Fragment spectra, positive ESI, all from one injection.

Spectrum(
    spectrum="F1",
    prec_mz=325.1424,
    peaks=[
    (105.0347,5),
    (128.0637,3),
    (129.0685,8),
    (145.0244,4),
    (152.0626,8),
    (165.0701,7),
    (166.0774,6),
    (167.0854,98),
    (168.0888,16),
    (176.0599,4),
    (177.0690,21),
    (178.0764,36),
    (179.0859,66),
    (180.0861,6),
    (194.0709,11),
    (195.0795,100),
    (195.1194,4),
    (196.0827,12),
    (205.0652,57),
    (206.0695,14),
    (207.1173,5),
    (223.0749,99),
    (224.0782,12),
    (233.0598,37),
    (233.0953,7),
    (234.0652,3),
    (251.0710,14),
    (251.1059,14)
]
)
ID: Likely formula C20H20O4 ([M+H]+, ion C20H21O4+). This scan alone may not settle the call. Observed at 426 s.
Peaks:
105.0347 C7H5O+
129.0685 C10H9+
165.0701 C13H9+
167.0854 C13H11+
177.0690 C14H9+
179.0859 C14H11+
195.0795 C14H11O+
205.0652 C15H9O+
207.1173 C16H15+
223.0749 C15H11O2+
233.0953 C17H13O+
251.0710 C16H11O3+
251.1059 C17H15O2+
Possible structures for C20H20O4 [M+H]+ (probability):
0.28 diethyl (E)-2,3-diphenylbut-2-enedioate, CCOC(=O)C(=C(C(=O)OCC)c1ccccc1)c1ccccc1
0.72 none of these

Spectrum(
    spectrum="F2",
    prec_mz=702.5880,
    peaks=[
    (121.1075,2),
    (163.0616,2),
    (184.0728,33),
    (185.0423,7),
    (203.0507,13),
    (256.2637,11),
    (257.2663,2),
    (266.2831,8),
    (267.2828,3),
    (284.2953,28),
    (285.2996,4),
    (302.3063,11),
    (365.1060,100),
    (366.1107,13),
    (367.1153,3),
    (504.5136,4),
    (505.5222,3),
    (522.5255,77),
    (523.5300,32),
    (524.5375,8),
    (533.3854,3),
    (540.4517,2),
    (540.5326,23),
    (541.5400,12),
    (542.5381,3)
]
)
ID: Neutral losses: C6H10O5 to 540.5326, C6H12O6 to 522.5255. Observed at 639 s.

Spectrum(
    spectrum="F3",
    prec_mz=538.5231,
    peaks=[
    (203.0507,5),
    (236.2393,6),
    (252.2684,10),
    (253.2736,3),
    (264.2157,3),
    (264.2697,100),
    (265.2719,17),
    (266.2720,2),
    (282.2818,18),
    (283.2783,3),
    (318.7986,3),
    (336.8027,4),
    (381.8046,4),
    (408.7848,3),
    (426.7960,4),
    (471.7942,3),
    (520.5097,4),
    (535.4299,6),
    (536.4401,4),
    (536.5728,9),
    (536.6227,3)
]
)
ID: Formula candidates: C34H68NO3+, score 0.75. Top candidate: [M+H]+ of C34H67NO3. Assuming C34H68NO3+: main product ions: 520.5097 C34H66NO2+, 264.2697 C18H34N+, 252.2684 C17H34N+, 236.2393 C16H30N+. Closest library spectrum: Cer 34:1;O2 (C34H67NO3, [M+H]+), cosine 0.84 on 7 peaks; too weak to name it. Observed at 684 s.

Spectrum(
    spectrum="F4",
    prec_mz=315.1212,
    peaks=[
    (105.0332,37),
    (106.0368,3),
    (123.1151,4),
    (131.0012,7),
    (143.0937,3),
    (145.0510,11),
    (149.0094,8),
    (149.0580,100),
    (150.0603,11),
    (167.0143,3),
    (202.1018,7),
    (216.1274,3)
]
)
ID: The ion is C18H19O5+. This scan alone may not settle the call. Much of the strong signal is not assigned to this ion. Observed at 330 s.

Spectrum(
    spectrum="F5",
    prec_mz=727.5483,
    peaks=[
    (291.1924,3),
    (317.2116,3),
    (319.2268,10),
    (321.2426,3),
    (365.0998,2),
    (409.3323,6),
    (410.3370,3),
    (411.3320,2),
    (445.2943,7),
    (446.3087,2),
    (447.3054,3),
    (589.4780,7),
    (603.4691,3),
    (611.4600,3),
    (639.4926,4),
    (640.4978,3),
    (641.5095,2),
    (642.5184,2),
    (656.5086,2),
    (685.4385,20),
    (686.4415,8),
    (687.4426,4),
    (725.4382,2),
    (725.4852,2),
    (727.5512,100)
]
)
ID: Best ion formula, uncertain: C43H76NaO7+. This scan alone may not settle the call. Observed at 716 s.
Peaks:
291.1924 C16H28NaO3+
317.2116 C20H29O3+
409.3323 C25H45O4+
447.3054 C25H44NaO5+
611.4600 C37H64NaO5+
727.5512 C43H76NaO7+ (precursor)

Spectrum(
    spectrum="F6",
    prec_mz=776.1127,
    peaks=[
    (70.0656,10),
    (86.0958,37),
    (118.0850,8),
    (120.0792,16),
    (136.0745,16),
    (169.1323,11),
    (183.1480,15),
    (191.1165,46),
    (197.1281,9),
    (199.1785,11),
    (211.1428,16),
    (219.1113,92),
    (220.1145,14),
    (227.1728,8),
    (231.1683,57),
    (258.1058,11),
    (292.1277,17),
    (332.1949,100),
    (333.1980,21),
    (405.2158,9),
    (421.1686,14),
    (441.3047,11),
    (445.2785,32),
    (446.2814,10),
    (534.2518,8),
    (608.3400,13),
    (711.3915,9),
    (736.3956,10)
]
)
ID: By mass alone: 118.0850 C5H12NO2+, 86.0958 C5H12N+, 70.0656 C4H8N+. Observed at 319 s.

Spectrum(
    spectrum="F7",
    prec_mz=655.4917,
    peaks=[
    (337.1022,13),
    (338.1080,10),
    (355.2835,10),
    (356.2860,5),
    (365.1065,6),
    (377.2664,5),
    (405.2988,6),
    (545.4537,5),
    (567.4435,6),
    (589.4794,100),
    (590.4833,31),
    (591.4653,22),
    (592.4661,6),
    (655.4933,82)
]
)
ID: Likely formula C39H68O6 ([M+Na]+, ion C39H68NaO6+). Class: Glycerolipids. Observed at 724 s.
Peaks:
567.4435 C37H59O4+
591.4653 C36H63O6+
655.4933 C39H68NaO6+ (precursor)

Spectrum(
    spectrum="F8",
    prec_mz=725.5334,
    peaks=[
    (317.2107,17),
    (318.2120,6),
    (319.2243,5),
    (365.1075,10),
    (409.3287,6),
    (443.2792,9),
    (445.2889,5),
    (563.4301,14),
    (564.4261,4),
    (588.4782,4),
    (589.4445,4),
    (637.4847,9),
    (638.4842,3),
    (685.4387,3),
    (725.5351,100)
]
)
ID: Best ion formula, uncertain: C43H74NaO7+. Observed at 694 s.
Peaks:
445.2889 C25H42NaO5+
725.5351 C43H74NaO7+ (precursor)

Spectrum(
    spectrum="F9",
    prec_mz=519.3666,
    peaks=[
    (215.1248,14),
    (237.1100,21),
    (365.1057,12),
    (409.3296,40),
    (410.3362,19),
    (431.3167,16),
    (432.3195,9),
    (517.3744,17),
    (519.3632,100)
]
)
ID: Best ion formula, uncertain: C29H52NaO6+. Observed at 633 s.
Peaks:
215.1248 C9H20NaO4+
519.3632 C29H52NaO6+ (precursor)

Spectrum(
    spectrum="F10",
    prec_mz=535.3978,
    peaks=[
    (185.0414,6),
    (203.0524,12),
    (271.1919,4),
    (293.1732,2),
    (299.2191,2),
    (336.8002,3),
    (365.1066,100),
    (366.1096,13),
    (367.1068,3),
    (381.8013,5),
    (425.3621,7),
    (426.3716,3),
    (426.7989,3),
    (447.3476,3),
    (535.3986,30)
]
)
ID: The ion is C30H56NaO6+. This scan alone may not settle the call. Much of the strong signal is not assigned to this ion. Observed at 664 s.

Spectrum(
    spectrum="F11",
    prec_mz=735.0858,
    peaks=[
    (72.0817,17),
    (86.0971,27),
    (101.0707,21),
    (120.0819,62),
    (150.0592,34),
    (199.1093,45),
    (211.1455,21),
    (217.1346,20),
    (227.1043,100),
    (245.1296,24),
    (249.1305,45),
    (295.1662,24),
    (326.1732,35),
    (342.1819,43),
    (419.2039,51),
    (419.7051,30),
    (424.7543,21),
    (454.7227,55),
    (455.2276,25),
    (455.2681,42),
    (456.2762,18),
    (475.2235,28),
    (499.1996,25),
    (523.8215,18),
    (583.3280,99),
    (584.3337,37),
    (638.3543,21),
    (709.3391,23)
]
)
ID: By mass alone: 101.0707 C4H9N2O+, 86.0971 C5H12N+, 72.0817 C4H10N+. Observed at 312 s.

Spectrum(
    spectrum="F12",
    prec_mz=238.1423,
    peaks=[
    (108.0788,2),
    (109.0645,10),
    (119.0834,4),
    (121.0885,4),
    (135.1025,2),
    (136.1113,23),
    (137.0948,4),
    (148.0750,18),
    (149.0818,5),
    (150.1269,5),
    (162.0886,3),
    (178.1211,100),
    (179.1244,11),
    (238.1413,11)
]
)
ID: Likely formula C13H19NO3 ([M+H]+, ion C13H20NO3+). Observed at 325 s.
Peaks:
109.0645 C7H9O+
136.1113 C9H14N+
137.0948 C9H13O+
148.0750 C9H10NO+
150.1269 C10H16N+
178.1211 C11H16NO+
238.1413 C13H20NO3+ (precursor)

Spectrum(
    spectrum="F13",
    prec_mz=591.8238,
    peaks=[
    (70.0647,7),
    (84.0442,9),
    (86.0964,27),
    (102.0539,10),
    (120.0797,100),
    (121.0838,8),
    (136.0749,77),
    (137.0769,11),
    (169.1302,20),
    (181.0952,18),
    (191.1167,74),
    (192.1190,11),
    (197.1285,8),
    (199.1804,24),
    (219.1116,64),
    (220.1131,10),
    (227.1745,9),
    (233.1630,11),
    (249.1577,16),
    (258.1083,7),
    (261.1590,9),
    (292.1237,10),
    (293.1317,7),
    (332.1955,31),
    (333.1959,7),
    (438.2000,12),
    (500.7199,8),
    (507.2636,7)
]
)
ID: By mass alone: 102.0539 C4H8NO2+, 86.0964 C5H12N+, 84.0442 C4H6NO+, 70.0647 C4H8N+. Observed at 320 s.

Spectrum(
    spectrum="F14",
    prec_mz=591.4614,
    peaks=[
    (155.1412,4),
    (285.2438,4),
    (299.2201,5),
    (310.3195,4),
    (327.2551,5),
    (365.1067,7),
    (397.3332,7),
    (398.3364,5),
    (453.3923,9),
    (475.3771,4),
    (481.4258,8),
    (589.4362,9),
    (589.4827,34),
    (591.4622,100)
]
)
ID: The ion is C34H64NaO6+. Observed at 724 s.

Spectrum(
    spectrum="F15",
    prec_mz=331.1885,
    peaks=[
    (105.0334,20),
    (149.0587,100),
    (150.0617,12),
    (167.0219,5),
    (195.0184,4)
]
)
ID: [M+Na]+ of C18H28O4; best candidate, uncertain: 2-(2-heptoxyethoxy)ethyl benzoate, CCCCCCCOCCOCCOC(=O)c1ccccc1. Observed at 416 s.
Peaks:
105.0334 C7H5O+
149.0587 C9H9O2+
Possible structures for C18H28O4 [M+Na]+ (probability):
0.57 2-(2-heptoxyethoxy)ethyl benzoate, CCCCCCCOCCOCCOC(=O)c1ccccc1
0.43 none of these

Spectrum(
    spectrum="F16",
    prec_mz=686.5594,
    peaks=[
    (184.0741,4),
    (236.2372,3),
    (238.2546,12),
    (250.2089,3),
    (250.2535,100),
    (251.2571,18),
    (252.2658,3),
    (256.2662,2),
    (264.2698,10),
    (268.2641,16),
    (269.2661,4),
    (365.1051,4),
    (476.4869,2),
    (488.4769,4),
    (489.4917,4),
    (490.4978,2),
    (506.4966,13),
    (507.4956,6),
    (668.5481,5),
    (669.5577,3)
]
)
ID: Tentatively the lipid HexCer 33:1;O2 (C39H75NO8, [M+H]+). Observed at 611 s.
Peaks:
184.0741 C12H10NO+
238.2546 C16H32N+
250.2535 C17H32N+
264.2698 C18H34N+
268.2641 C17H34NO+
506.4966 C33H64NO2+
507.4956 C37H63+
668.5481 C39H74NO7+

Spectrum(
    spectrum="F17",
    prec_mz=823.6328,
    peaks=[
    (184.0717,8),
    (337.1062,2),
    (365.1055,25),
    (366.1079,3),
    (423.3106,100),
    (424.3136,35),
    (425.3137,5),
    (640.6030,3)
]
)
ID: Best ion formula, uncertain: C46H88NaO10+. Observed at 570 s.

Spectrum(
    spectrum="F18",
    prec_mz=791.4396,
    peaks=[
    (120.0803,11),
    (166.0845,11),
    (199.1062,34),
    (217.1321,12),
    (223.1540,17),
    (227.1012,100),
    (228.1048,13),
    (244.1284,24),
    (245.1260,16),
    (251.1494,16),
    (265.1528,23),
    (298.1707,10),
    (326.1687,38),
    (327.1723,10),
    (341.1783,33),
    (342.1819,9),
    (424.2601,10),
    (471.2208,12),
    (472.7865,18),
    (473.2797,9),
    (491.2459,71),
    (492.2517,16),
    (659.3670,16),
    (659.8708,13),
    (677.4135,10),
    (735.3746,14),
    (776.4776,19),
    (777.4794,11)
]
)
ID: Neutral losses: C4H8 to 735.3746. Observed at 322 s.

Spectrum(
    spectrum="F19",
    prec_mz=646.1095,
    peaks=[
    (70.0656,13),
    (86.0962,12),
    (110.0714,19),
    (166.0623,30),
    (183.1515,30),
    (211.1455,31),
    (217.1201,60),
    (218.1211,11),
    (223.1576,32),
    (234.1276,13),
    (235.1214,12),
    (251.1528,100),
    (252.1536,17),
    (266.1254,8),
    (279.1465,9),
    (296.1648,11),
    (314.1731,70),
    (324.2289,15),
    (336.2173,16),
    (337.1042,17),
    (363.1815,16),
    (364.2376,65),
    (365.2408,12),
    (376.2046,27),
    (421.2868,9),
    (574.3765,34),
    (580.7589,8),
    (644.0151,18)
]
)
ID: By mass alone: 86.0962 C5H12N+, 70.0656 C4H8N+. Observed at 303 s.

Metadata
Source given for the study: food metagenome
MS platform: maXis
Method: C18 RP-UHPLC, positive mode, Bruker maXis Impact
Beverage category: milk_cow
Extract: ethanol extraction
Material: kefir, home fermented
Study: GFOP beverage
